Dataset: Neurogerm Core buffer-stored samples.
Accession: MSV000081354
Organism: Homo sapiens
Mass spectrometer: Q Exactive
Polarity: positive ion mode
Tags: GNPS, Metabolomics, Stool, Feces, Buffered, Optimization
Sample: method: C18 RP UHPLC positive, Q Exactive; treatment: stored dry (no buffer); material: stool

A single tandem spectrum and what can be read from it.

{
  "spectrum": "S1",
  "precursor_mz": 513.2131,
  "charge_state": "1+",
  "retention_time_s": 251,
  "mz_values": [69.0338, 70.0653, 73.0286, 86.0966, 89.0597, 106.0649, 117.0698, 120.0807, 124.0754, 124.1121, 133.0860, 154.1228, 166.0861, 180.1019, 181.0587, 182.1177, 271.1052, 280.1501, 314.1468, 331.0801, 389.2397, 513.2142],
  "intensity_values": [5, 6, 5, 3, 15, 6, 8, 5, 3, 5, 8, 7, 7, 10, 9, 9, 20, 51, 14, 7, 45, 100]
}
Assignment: Fragments with one fitting formula: 154.1228 C9H16NO+, 133.0860 C6H13O3+, 124.1121 C8H14N+, 120.0807 C8H10N+, 117.0698 C9H9+, 106.0649 C7H8N+, 89.0597 C4H9O2+, 86.0966 C5H12N+, 73.0286 C3H5O2+, 70.0653 C4H8N+, 69.0338 C4H5O+. Commonly read as 133.0860 (polyethylene glycol unit), 89.0597 (polyethylene glycol unit), though other structures fit. No formula scored well. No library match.
